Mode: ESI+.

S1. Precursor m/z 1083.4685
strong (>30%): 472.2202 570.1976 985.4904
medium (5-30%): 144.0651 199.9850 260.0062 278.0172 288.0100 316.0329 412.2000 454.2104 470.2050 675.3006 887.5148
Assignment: Mass differences fit H3PO4 to 985.4904. Small ions: 144.0651 C6H10NO3+. No formula scored well. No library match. RT = 9.4 min

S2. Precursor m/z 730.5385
strong (>30%): 589.5303 [C35H74O4P+]
medium (5-30%): 83.0867 86.0976 95.0868 97.1025 109.1030 121.1031 135.1190 179.1211 265.2581 268.2683 297.2965 447.3057 462.3766
Assignment: Likely the lipid PA 37:3 (C40H73O8P, [M+NH4]+). Estimated probability 0.75. RT = 9.5 min

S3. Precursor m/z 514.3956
strong (>30%): 89.0602 [C4H9O2+] 133.0868 [C6H13O3+]
medium (5-30%): 177.1133 209.1191 210.1225 237.1144 238.1184 371.2316
weak (<5%): 85.9154 87.0442 153.8584 187.1471 283.1797 327.2038
Assignment: [M+NH4]+ of C25H52O9; best candidate, uncertain: CCCCCCCCCOCCOCCOCCOCCOCCOCCOCCOCCO. Class: Organooxygen compounds. A better scan would help confirm this. Estimated probability 0.58. RT = 9.7 min.
Candidates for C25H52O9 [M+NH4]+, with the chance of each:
- CCCCCCCCCOCCOCCOCCOCCOCCOCCOCCOCCO, p=58%
- something else, p=42%

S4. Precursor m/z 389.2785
strong (>30%): 137.0686 [C5H10N2NaO+] 389.2794 [C21H38N2NaO3+ precursor]
medium (5-30%): 179.0793 [C7H12N2NaO2+]
weak (<5%): 78.9033 84.0806 [C5H10N+] 258.2395 261.2235 310.7833 361.1132
Assignment: Tentative composition C21H38N2NaO3+. Estimated probability 0.73. RT = 9.9 min.
Candidates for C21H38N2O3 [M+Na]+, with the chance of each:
- O=C(CCC1CCCCC1)NCC(O)CNC(=O)CCC1CCCCC1, p=13%
- something else, p=87%

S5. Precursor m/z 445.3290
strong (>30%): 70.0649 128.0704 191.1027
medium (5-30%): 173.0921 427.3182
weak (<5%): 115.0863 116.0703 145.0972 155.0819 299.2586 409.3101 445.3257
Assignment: Candidate ion formulas, none certain: C23H45N2O6+, score 0.86. If right, neutral C23H44N2O6, [M+H]+. If C23H45N2O6+: fragments: 427.3182 C23H43N2O5+, 191.1027 C7H15N2O4+, 173.0921 C7H13N2O3+, 145.0972 C6H13N2O2+, 128.0704 C6H10NO2+, 70.0649 C4H8N+. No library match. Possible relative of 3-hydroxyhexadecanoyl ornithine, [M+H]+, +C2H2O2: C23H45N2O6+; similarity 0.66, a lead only. RT = 9.9 min

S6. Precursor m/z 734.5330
strong (>30%): 593.5251 [C34H74O5P+]
medium (5-30%): 83.0865 [C6H11+] 89.0608 95.0868 97.1024 109.1025 265.2575 329.2745 339.2956
weak (<5%): 121.1028 135.1185 149.1345 247.2462 308.2974
Assignment: Tentative composition C39H77NO9P+. Another ion of the same compound would help confirm this. Estimated probability 0.60. RT = 10.0 min

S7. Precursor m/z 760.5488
strong (>30%): 619.5293 [C39H71O5+]
medium (5-30%): 89.0592 95.0850 [C7H11+] 109.1006 [C8H13+] 133.0854 177.1117 353.3047 [C22H41O3+] 547.3315
weak (<5%): 87.0438 97.1006 [C7H13+] 121.1007 123.1165 135.1164 279.2680
Assignment: Tentative composition C41H79NO9P+. Class: Glycerophospholipids. Estimated probability 0.79. RT = 10.3 min

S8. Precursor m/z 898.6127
strong (>30%): 133.0860 [C6H13O3+] 247.2065 [C17H27O+] 291.2332 [C19H31O2+] 898.6130 [C45H88NO16+ precursor]
medium (5-30%): 121.0648 [C8H9O+] 131.0704 [C6H11O3+] 147.0807 [C10H11O+] 149.0961 [C10H13O+] 165.0913 [C10H13O2+] 175.0973 [C8H15O4+] 177.1125 [C8H17O4+] 273.2220 [C19H29O+] 335.2594 [C21H35O3+] 881.5849 [C45H85O16+]
Assignment: [M+NH4]+ of C45H84O16; a weak lead is CCCCCCCCCc1ccc(OCCOCCOCCOCCOCCOCCOCCOCCOCCOCCOCCOCCOCCOCCOCCO)cc1 or something close to it. Estimated probability 0.51. RT = 10.5 min.
Candidates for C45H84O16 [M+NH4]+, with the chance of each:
- CCCCCCCCCc1ccc(OCCOCCOCCOCCOCCOCCOCCOCCOCCOCCOCCOCCOCCOCCOCCO)cc1, p=25%
- CCCCCC(C)(CC)c1ccc(OCCOCCOCCOCCOCCOCCOCCOCCOCCOCCOCCOCCOCCOCCOCCO)cc1, p=4%
- something else, p=71%

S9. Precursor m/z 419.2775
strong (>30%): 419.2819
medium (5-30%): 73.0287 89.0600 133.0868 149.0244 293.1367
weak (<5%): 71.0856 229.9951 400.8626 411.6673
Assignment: Small ions: 89.0600 C4H9O2+, 73.0287 C3H5O2+, 71.0856 C5H11+. No formula scored well. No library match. RT = 10.7 min

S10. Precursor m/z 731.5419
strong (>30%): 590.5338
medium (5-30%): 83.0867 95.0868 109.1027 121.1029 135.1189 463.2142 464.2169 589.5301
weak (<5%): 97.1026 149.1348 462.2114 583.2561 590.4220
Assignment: Tentative composition C40H77NO8P+. What was isolated is the M+1 isotope of that ion. RT = 10.9 min

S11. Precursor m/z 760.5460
strong (>30%): 89.0597 133.0860 619.5298 [C39H71O5+]
medium (5-30%): 87.0440 [C4H7O2+] 95.0856 [C7H11+] 103.0390 [C4H7O3+] 109.1012 [C8H13+] 135.1170 [C10H15+] 177.1125 197.0812 [C10H13O4+] 353.3056 [C22H41O3+] 547.3326
weak (<5%): 97.1012 [C7H13+] 121.1012 [C9H13+]
Assignment: Tentative composition C41H79NO9P+. Class: Glycerophospholipids. Estimated probability 0.79. RT = 10.9 min

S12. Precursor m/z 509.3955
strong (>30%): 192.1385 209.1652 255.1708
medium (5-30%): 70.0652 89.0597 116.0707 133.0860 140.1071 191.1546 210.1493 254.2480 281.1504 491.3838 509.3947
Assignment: Small ions: 140.1071 C8H14NO+, 133.0860 C6H13O3+, 116.0707 C5H10NO2+, 89.0597 C4H9O2+, 70.0652 C4H8N+. No formula scored well. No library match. RT = 10.9 min

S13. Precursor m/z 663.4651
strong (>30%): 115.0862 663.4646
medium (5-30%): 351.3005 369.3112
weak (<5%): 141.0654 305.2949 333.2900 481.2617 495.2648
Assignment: Ion formula C33H68NaO11+; adduct and structure open. Another ion of the same compound would help confirm this. RT = 11.1 min

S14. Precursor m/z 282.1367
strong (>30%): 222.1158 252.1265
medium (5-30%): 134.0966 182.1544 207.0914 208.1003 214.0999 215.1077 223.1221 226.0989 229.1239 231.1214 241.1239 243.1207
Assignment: Mass differences fit CH2O to 252.1265, C2H4O2 to 222.1158. Small ions: 134.0966 C9H12N+. No formula scored well. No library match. RT = 11.1 min

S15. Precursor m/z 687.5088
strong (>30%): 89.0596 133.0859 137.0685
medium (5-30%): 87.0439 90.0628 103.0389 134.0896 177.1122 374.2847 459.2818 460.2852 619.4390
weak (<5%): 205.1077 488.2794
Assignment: Small ions: 133.0859 C6H13O3+, 103.0389 C4H7O3+, 89.0596 C4H9O2+, 87.0439 C4H7O2+. No formula scored well. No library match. RT = 11.2 min

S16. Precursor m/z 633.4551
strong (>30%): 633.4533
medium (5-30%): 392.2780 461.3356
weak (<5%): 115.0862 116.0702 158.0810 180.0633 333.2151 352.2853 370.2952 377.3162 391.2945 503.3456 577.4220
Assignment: Ion formula C32H66NaO10+; adduct and structure open. Another ion of the same compound would help confirm this. RT = 11.6 min

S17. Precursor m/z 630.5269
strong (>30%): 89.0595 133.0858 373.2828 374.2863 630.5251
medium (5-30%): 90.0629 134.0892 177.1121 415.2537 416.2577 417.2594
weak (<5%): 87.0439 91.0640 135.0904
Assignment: Small ions: 133.0858 C6H13O3+, 89.0595 C4H9O2+, 87.0439 C4H7O2+. No formula scored well. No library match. RT = 11.6 min

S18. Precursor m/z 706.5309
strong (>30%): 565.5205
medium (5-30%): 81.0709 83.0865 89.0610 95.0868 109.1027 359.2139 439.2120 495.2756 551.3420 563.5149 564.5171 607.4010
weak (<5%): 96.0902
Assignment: Tentative composition C38H75NO8P+. What was isolated is the M+2 isotope of that ion. Estimated probability 0.65. RT = 11.7 min

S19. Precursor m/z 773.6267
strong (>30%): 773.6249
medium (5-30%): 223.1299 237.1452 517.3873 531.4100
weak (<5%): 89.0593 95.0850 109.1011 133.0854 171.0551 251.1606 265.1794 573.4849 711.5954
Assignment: Small ions: 109.1011 C8H13+, 95.0850 C7H11+, 89.0593 C4H9O2+. No formula scored well. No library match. RT = 11.8 min

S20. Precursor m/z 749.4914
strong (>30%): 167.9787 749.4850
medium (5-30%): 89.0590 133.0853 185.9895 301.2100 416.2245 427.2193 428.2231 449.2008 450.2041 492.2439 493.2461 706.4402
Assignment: Small ions: 89.0590 C4H9O2+. No formula scored well. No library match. RT = 11.8 min

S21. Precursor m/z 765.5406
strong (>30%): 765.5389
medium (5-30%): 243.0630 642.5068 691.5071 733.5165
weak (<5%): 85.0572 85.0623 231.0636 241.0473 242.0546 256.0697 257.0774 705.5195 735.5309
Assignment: Mass differences fit CH2O to 735.5309, C2H4O2 to 705.5195. No formula scored well. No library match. RT = 12.2 min

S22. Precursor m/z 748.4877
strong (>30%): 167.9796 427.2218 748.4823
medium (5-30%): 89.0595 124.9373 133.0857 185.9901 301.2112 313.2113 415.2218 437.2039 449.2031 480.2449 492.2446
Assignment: Small ions: 133.0857 C6H13O3+, 89.0595 C4H9O2+. No formula scored well. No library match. RT = 12.3 min

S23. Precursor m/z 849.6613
strong (>30%): 299.1652 849.6592 [C49H94NaO7S+ precursor]
medium (5-30%): 593.4210 [C33H62NaO5S+] 785.6631 [C48H90NaO6+]
weak (<5%): 89.0592 95.0852 [C7H11+] 133.0854 259.1725 [C14H27O2S+] 339.1956 507.4422 [C32H59O4+] 529.4211 [C32H58NaO4+] 551.5035 579.4064 [C32H60NaO5S+] 607.4385 [C34H64NaO5S+]
Assignment: Ion C49H94NaO7S+, likely [M+Na]+ of C49H94O7S; structure open. Class: Glycerolipids. Estimated probability 0.75. RT = 12.8 min.
Candidates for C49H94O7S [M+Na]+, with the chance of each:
- CCCCCCCCCCCCCCCC(=O)OCC(COC(=O)CCCCCCCCCCCCS(C)=O)OC(=O)CCCCCCCCCCCCCCC (in silico), p=16%
- something else, p=84%

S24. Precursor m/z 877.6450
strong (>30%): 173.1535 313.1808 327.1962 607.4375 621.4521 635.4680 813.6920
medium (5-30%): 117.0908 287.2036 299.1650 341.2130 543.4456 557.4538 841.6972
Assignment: Small ions: 117.0908 C6H13O2+. No formula scored well. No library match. RT = 13.8 min

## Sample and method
Sample origin: Burkholderia
Mass spectrometer: Orbitrap ID-X
Preparation in this study: Culture extracts made by butanol extraction, XAD resin adsorption or methanol pellet extraction; non-targeted LC-MS/MS on an Orbitrap ID-X.
Sample metadata: method: Orbitrap ID-X LC-MS/MS; extract: butanol; medium: M20
Title: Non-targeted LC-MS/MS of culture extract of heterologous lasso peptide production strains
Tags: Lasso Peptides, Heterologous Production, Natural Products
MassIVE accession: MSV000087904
